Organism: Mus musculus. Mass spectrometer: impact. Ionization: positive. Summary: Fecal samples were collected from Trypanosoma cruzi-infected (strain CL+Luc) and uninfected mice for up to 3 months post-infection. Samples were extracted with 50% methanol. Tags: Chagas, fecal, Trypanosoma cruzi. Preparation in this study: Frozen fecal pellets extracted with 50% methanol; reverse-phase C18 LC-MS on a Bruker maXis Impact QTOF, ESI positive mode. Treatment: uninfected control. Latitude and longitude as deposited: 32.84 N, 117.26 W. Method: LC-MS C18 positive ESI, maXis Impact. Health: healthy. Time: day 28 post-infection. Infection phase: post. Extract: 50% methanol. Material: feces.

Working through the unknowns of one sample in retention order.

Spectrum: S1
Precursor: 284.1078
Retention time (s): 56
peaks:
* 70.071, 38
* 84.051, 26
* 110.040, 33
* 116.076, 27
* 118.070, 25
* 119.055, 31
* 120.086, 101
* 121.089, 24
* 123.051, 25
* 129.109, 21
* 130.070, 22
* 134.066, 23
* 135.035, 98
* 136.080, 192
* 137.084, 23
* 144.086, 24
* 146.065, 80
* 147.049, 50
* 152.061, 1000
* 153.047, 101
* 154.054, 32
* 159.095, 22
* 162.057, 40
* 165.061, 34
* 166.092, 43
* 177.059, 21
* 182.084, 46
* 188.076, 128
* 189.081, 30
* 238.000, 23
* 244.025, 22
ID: Candidate ion formulas, none certain: C12H18N3O3S+, score 0.43. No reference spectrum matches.

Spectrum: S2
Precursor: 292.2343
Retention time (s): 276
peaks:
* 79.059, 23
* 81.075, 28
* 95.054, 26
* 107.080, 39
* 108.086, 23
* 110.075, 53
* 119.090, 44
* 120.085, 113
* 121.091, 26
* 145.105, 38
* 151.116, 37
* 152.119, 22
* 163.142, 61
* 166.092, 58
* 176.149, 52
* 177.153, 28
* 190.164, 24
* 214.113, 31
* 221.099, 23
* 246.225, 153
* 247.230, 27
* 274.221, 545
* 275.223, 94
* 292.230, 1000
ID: Candidate ion formulas, none certain: C15H34NO2S+, score 0.27. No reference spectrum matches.

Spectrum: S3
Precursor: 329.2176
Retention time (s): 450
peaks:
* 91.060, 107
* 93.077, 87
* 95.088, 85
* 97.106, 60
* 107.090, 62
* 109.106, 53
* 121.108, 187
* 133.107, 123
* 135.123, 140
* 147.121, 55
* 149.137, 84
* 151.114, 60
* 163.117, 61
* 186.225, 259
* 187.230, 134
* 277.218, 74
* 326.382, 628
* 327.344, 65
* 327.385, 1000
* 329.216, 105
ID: Small ions: 151.114 C10H15O+, 95.088 C7H11+. No confident formula. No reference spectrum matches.

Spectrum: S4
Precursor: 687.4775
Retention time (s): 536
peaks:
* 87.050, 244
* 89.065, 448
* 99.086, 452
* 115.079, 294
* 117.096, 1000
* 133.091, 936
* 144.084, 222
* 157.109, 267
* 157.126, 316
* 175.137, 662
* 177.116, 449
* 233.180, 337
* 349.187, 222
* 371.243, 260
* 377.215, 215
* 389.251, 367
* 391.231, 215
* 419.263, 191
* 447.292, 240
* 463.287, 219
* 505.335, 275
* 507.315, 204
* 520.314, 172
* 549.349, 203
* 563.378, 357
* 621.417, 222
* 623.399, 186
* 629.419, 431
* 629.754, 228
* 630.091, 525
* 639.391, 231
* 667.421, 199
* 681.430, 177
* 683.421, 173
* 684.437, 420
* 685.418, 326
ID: Best ion formula, uncertain: C39H68NaO8+. This spectrum alone may not be enough to confirm it. Much of the strong signal is not assigned to this ion.
